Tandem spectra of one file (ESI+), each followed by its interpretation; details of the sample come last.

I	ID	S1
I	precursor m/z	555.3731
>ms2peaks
[59.0607, 5]
[122.0711, 197] C6H8N3+
[126.0386, 9]
[341.1920, 7]
[434.3100, 250] C26H44NO2S+ (C6H7N3 lost)
[454.1769, 10]
[497.2800, 8]
[538.4183, 6]
[553.5005, 7]
[553.5976, 17]
[555.3702, 999] precursor
//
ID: Best ion formula, uncertain: C32H51N4O2S+. Likely class: Diazines. RT 139 s.
Ranked candidates for C32H51N4O2S [M]+: CCCCCC=CCC=CCCCCCCCCCC(=O)OCCc1sc[n+](Cc2cnc(C)nc2N)c1C (in silico): 0.11 | CCCCCC=CCC=CCCCCCCCCCC(=O)Nc1nc(C)ncc1C[n+]1csc(CCO)c1C (in silico): 0.04 | something else: 0.85

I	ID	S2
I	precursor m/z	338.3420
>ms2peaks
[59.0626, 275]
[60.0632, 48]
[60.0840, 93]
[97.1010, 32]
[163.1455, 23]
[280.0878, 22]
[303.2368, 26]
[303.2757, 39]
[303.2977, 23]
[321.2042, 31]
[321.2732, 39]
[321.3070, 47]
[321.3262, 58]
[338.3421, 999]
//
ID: Best ion formula, uncertain: C22H44NO+. The call may need more than this one scan. RT 141 s.

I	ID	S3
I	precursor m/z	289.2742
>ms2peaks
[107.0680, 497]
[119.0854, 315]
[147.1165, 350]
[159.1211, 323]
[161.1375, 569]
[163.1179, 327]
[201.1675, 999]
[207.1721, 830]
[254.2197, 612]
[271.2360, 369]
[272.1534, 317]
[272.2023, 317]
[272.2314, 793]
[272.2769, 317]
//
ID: Best ion formula, uncertain: C17H37O3+. This scan alone may not settle the call. RT 143 s.

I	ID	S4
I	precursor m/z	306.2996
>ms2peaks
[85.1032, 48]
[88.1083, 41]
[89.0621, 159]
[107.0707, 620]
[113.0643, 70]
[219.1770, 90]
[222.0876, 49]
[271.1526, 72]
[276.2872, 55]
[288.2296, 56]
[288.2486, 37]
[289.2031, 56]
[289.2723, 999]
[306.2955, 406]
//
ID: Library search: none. No confident formula. Neutral losses: NH3 to 289.2723. Small ions: 107.0707 C4H11O3+. RT 143 s.

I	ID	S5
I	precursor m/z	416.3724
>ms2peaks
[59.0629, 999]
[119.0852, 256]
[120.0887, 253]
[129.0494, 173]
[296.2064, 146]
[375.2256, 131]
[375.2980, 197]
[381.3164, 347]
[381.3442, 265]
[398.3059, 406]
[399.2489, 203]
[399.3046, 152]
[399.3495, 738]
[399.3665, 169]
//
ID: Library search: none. No confident formula. Small ions: 119.0852 C9H11+. RT 144 s.

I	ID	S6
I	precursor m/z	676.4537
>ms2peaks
[184.0733, 157] C5H15NO4P+
[319.2025, 7] C16H32O4P+
[676.4570, 999] precursor
//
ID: Probably PS O-29:2, C35H66NO9P, as [M+H]+. This scan alone may not settle the call. RT 145 s.

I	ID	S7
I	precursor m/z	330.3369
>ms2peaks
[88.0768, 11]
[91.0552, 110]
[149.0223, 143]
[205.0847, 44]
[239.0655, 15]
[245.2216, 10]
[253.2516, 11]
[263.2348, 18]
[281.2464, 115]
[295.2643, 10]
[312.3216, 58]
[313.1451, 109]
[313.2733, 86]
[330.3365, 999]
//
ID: Best ion formula, uncertain: C20H44NO2+. RT 145 s.

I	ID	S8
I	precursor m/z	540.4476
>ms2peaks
[89.0602, 36]
[133.0850, 80]
[177.1118, 41]
[221.1387, 14]
[239.1491, 11]
[283.1775, 14]
[327.2017, 338] C14H31O8+
[523.4192, 132] C28H59O8+ (NH3 lost)
[540.4465, 999] precursor
//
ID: C28H62NO8+; most likely C28H58O8 as [M+NH4]+. No structure assigned. RT 148 s.
Ranked candidates for C28H58O8 [M+NH4]+: CCCCCCCCCCCCCCOCCOCCOCCOCCOCCOCCOCCO: 0.26 | CCCCCCCCCCCCC(C)OCCOCCOCCOCCOCCOCCOCCO (in silico): 0.06 | something else: 0.68

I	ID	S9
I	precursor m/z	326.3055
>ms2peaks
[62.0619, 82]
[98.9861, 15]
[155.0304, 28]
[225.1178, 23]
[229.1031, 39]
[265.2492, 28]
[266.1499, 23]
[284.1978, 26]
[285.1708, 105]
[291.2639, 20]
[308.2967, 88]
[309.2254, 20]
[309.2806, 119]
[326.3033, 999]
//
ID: Ion formula C20H40NO2+; adduct and structure open. RT 148 s.

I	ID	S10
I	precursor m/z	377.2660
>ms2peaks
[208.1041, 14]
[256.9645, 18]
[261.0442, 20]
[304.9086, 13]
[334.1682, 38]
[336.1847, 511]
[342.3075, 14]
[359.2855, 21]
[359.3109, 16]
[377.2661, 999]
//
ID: Best ion formula, uncertain: C21H38NaO4+. Another ion of the same compound would help confirm this. RT 149 s.

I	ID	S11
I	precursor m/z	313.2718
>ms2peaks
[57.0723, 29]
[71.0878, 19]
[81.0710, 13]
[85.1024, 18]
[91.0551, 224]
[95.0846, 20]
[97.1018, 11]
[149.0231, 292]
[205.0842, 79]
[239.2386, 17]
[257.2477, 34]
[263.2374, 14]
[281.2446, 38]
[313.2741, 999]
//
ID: Ion formula C19H37O3+; adduct and structure open. RT 157 s.

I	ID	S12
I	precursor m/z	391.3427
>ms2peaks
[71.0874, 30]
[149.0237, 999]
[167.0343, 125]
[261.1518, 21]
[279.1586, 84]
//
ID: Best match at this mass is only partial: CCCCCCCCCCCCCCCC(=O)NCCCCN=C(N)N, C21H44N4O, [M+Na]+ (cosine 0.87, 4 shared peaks). No confident formula. RT 159 s.

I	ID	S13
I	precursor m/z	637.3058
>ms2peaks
[239.0468, 19]
[337.0237, 124] C11H15O8P2+
[393.0864, 137] C15H23O8P2+
[469.1186, 94] C21H27O8P2+ (C12H24 lost)
[525.1795, 344] C25H35O8P2+ (C8H16 lost)
[581.2413, 831] C29H43O8P2+ (C4H8 lost)
[635.2690, 26]
[637.3036, 999] precursor
//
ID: Best ion formula, uncertain: C33H51O8P2+. Another ion of the same compound would help confirm this. RT 159 s.

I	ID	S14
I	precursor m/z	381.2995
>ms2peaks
[121.1011, 57] C9H13+
[131.0854, 42] C10H11+
[135.1167, 50] C10H15+
[145.0999, 45]
[159.1157, 39] C12H15+
[205.1945, 64] C15H25+ (C8H16O4 lost)
[247.2420, 46] C18H31+ (C5H10O4 lost)
[261.2569, 48] C19H33+ (C4H8O4 lost)
[271.2416, 281] C20H31+ (C3H10O4 lost)
[289.2524, 545] C20H33O+ (C3H8O3 lost)
[321.2084, 67]
[363.2914, 285] C23H39O3+ (H2O lost)
[364.3521, 45]
[381.2992, 999] precursor
//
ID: C23H41O4+; most likely C23H40O4 as [M+H]+. No structure assigned. RT 162 s.

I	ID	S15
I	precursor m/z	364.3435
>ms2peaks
[89.0599, 214]
[133.0851, 73]
[151.0959, 999] C6H15O4+
[347.3163, 544] C20H43O4+ (NH3 lost)
//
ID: [M+NH4]+ of C20H42O4; probably 2-[2-(2-tetradecoxyethoxy)ethoxy]ethanol, CCCCCCCCCCCCCCOCCOCCOCCO or a near isomer. Likely class: Organooxygen compounds. RT 164 s.
Ranked candidates for C20H42O4 [M+NH4]+: 2-[2-(2-tetradecoxyethoxy)ethoxy]ethanol, CCCCCCCCCCCCCCOCCOCCOCCO: 0.72 | something else: 0.28

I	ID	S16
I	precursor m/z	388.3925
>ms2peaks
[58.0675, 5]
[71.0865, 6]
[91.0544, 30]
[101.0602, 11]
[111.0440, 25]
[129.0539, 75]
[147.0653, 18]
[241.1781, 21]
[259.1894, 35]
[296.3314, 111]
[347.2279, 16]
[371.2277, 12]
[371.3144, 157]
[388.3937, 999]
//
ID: Ion formula C27H50N+; adduct and structure open. RT 165 s.

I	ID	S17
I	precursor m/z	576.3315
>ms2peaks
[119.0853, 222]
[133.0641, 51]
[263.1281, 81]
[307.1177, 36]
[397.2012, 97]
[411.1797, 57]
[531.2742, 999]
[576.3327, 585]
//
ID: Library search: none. Tentative formulas, best first: C35H46NO6+ (score 0.24, explains 92%). Neutral losses: C2H7N to 531.2742. Small ions: 119.0853 C9H11+. RT 165 s.

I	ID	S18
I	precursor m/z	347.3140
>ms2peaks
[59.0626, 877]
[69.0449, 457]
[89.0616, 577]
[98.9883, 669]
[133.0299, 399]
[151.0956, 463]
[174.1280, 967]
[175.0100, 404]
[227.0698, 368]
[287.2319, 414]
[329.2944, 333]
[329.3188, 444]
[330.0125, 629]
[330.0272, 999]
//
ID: Best ion formula, uncertain: C20H43O4+. Another ion of the same compound would help confirm this. RT 167 s.

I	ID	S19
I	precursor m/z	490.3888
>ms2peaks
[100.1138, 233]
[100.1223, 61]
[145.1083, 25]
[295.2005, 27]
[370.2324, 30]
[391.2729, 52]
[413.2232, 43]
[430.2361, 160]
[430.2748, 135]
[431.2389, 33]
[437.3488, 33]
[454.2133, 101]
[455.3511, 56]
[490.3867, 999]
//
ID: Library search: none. No confident formula. Neutral losses: H2O + NH3 to 455.3511. RT 167 s.

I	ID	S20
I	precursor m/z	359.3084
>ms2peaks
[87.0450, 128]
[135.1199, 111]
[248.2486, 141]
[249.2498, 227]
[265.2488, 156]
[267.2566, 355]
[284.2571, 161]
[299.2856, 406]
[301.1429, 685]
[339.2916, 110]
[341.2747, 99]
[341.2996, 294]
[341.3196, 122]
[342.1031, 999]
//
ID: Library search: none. No confident formula. Neutral losses: H2O to 341.2996. Small ions: 87.0450 C4H7O2+. RT 170 s.

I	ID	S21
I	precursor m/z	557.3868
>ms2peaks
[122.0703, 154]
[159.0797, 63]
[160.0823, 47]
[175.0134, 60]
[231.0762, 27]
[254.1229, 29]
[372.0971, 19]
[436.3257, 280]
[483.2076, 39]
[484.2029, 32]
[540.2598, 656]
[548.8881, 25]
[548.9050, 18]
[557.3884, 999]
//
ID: C32H53N4O2S+; most likely C32H53N4O2S as [M]+. No structure assigned. RT 171 s.

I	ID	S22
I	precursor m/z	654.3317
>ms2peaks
[393.0841, 24]
[525.1794, 88] C25H35O8P2+ (C8H19N lost)
[581.2415, 369] C29H43O8P2+ (C4H11N lost)
[637.3052, 999] C33H51O8P2+ (NH3 lost)
[654.3326, 215] precursor
//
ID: [M+NH4]+ of C33H50O8P2; best candidate, uncertain: CC(C)(C)c1ccc(OP2(=O)OCC3(CO2)COP(=O)(Oc2ccc(C(C)(C)C)cc2C(C)(C)C)OC3)c(C(C)(C)C)c1. RT 171 s.
Ranked candidates for C33H50O8P2 [M+NH4]+: CC(C)(C)c1ccc(OP2(=O)OCC3(CO2)COP(=O)(Oc2ccc(C(C)(C)C)cc2C(C)(C)C)OC3)c(C(C)(C)C)c1: 0.63 | something else: 0.37

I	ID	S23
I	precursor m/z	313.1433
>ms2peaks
[65.0391, 40] C5H5+
[91.0561, 874]
[121.0347, 61]
[149.0229, 999] C8H5O3+ (C11H16O lost)
[205.0848, 257] C12H13O3+ (C7H8O lost)
[205.0964, 36]
[239.0752, 34]
[263.2310, 63]
[271.9429, 92]
[281.2509, 117]
[295.2308, 57]
[296.1901, 77]
[296.2357, 96]
[313.1431, 515] precursor
//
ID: [M+H]+ of C19H20O4; probably Benzyl butyl phthalate, CCCCOC(=O)c1ccccc1C(=O)OCc1ccccc1 or a near isomer. This scan alone may not settle the call. RT 172 s.
Ranked candidates for C19H20O4 [M+H]+: Benzyl butyl phthalate, CCCCOC(=O)c1ccccc1C(=O)OCc1ccccc1: 0.85 | something else: 0.15

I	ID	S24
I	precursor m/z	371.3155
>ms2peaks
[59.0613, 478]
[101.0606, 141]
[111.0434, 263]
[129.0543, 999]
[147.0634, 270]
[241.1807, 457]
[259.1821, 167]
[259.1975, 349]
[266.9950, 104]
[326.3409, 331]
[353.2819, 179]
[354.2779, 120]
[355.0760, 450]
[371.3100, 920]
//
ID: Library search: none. No confident formula. Small ions: 101.0606 C5H9O2+, 59.0613 C2H7N2+. RT 172 s.

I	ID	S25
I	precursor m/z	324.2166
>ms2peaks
[113.0571, 23]
[149.0235, 596] C8H5O3+ (C10H25NO lost)
[153.0657, 27]
[181.0589, 23]
[205.0863, 260]
[223.1117, 71]
[279.1002, 22]
[279.1590, 591] C16H23O4+ (C2H7N lost)
[289.2513, 33]
[307.1652, 23]
[307.1912, 30] C18H27O4+ (NH3 lost)
[307.2641, 30]
[307.2827, 38]
[324.2176, 999] precursor
//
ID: Best ion formula, uncertain: C18H30NO4+. This scan alone may not settle the call. RT 174 s.

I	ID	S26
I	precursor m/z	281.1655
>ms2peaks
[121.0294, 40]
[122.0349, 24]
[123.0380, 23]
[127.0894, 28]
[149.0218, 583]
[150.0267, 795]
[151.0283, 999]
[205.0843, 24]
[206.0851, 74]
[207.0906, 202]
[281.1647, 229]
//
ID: Best ion formula, uncertain: C16H23O4+. The selected precursor is its M+2 isotope peak. RT 177 s.

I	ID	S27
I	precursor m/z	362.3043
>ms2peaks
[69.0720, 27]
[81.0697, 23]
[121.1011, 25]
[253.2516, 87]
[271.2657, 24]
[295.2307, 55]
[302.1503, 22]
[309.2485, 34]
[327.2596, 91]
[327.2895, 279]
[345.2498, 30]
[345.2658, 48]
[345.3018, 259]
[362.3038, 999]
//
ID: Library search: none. No confident formula. Small ions: 121.1011 C9H13+, 81.0697 C6H9+. RT 180 s.

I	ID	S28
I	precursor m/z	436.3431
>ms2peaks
[113.1318, 38] C8H17+
[149.0228, 366] C8H5O3+
[167.0328, 82] C8H7O4+
[217.0446, 42]
[261.0429, 40]
[261.1526, 42]
[279.1584, 61] C16H23O4+ (C10H23N lost)
[302.2138, 37]
[377.1248, 99]
[383.3299, 82]
[391.2849, 491] C24H39O4+ (C2H7N lost)
[401.3481, 44]
[419.3664, 54]
[436.3424, 999] precursor
//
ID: Best ion formula, uncertain: C26H46NO4+. This scan alone may not settle the call. RT 181 s.
Ranked candidates for C26H42O4 [M+NH4]+: Diisononyl phthalate, CC(C)CCCCCCOC(=O)c1ccccc1C(=O)OCCCCCCC(C)C: 0.08 | Octyl decyl phthalate, CCCCCCCCCCOC(=O)c1ccccc1C(=O)OCCCCCCCC: 0.03 | Dinonyl phthalate, CCCCCCCCCOC(=O)c1ccccc1C(=O)OCCCCCCCCC: 0.03 | something else: 0.86

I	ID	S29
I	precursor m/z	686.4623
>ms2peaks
[149.0228, 169] C8H5O3+
[205.0876, 60]
[221.1749, 234] C11H25O4+
[250.1763, 263]
[266.1714, 137]
[279.1587, 199] C16H23O4+
[301.1408, 85]
[362.3037, 112] C23H40NO2+
[391.2831, 597] C24H39O4+
[406.2887, 97]
[408.3086, 999]
[669.3276, 189]
[669.4666, 56]
[686.4673, 409] precursor
//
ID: Best ion formula, uncertain: C40H64NO8+. Another ion of the same compound would help confirm this. RT 181 s.

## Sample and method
Organism: Homo sapiens
Study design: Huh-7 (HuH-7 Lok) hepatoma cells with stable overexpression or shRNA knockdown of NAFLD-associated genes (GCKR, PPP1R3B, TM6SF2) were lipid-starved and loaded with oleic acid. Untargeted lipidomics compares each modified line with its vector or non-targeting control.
Material: cultured hepatoma cells
Treatment: oleic acid 200 uM
Medium: delipidated serum DMEM
Method: positive mode QTOF lipidomics
Genotype: empty vector control
Strain: HuH-7 Lok
Time: 24 h
Data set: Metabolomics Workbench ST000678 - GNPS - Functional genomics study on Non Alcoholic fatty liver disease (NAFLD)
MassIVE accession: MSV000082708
